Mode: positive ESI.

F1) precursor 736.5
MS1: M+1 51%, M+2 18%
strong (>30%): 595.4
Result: Ion formula probably C41H71NO8P+. This scan alone may not settle the call. Eluted at 44.2 min. Collision energy 35.

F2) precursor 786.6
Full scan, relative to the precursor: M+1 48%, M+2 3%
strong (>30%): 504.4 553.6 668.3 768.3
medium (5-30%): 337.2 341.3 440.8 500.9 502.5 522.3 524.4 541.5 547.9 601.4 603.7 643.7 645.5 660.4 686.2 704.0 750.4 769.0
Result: Peaks explained: 504.4 C27H55NO5P+, 341.3 C21H41O3+. Ion formula probably C44H85NO8P+. Eluted at 44.2 min. Collision energy 35.

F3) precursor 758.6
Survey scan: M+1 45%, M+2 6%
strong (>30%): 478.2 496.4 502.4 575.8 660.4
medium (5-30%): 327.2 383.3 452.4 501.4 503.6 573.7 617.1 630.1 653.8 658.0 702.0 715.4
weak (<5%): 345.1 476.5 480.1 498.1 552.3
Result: Assigned ions: 502.4 C32H56NO3+, 452.4 C27H50NO4+, 383.3 C24H47O3+. [M+H]+ of C42H80NO8P; a weak lead is CCCCCCCCC=CCCCCCCCC(=O)OCC(COP(=O)(O)OCCNC)OC(=O)CCCCCCCC=CCCCCCCCC or something close to it. Eluted at 44.6 min. Collision energy 35.

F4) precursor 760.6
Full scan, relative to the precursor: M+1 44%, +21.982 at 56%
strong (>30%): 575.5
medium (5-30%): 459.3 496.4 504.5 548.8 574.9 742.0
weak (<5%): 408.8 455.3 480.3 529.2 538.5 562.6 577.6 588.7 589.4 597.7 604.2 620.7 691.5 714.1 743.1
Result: Ion formula probably C42H83NO8P+. This scan alone may not settle the call. Eluted at 44.7 min. Collision energy 35.

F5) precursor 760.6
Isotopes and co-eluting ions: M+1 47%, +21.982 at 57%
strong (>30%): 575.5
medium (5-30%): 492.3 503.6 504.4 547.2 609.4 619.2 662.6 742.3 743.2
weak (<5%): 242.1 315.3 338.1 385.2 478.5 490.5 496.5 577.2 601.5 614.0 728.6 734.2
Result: Ion formula probably C42H83NO8P+. This scan alone may not settle the call. Eluted at 45.0 min. Collision energy 35.

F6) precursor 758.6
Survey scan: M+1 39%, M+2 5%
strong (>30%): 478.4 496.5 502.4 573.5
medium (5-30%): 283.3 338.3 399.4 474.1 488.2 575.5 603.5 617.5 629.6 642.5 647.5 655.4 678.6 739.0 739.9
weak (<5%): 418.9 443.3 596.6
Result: Ion formula probably C42H81NO8P+. This scan alone may not settle the call. Eluted at 45.0 min. Collision energy 35.

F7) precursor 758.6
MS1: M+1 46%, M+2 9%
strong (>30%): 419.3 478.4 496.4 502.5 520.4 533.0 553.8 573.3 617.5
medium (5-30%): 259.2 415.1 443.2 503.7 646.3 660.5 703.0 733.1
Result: Ion formula probably C42H81NO8P+. This scan alone may not settle the call. Eluted at 45.0 min. Collision energy 35.

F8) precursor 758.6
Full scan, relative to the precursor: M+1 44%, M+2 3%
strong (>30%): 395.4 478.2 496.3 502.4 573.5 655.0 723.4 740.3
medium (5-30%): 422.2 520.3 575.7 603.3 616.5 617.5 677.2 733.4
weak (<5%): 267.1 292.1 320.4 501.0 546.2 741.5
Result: Ion formula probably C42H81NO8P+. This scan alone may not settle the call. Eluted at 45.0 min. Collision energy 35.

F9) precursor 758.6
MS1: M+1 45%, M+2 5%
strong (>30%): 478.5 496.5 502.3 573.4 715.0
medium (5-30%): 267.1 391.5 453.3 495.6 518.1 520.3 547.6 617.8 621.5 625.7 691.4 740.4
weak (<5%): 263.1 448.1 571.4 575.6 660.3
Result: Ion formula probably C42H81NO8P+. This scan alone may not settle the call. Eluted at 45.1 min. Collision energy 35.

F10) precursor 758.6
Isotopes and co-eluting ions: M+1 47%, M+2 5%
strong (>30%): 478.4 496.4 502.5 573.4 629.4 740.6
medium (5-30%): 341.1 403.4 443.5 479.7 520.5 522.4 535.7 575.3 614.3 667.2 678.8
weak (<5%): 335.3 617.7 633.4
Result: Ion formula probably C42H81NO8P+. This scan alone may not settle the call. Eluted at 45.1 min. Collision energy 35.

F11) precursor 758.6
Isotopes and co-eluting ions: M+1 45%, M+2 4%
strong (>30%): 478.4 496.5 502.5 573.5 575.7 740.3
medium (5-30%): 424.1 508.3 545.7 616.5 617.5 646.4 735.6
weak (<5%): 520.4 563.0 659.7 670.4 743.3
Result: Ion formula probably C42H81NO8P+. This scan alone may not settle the call. Eluted at 45.1 min. Collision energy 35.

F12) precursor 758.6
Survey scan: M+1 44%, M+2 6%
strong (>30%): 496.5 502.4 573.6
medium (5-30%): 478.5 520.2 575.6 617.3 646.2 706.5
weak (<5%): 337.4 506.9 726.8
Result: Ion formula probably C42H81NO8P+. This scan alone may not settle the call. Eluted at 45.1 min. Collision energy 35.

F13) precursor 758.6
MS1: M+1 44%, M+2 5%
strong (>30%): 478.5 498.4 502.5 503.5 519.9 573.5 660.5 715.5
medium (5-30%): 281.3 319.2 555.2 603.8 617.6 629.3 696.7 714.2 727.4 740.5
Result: Ion formula probably C42H81NO8P+. This scan alone may not settle the call. Eluted at 45.2 min. Collision energy 35.

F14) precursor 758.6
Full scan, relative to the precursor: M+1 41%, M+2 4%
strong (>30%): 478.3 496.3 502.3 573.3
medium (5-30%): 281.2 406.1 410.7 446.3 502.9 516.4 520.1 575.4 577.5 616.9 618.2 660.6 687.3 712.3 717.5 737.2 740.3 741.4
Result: Ion formula probably C42H81NO8P+. This scan alone may not settle the call. Eluted at 45.2 min. Collision energy 35.

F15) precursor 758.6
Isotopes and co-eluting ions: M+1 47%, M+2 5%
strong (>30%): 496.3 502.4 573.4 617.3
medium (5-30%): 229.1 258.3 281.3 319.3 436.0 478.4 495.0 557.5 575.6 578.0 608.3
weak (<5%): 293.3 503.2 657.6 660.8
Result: Ion formula probably C42H81NO8P+. This scan alone may not settle the call. Eluted at 45.2 min. Collision energy 35.

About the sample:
Listed for the study as a whole: Solanum lycopersicum, Solanum peruvianum, Solanum pennellii, Solanum galapagense
Mass spectrometer: LTQ-FT (Thermo Fisher Scientific)
Sample metadata: cultivar: Micro-Tom; organism: Solanum lycopersicum; tissue: fruit
Dataset: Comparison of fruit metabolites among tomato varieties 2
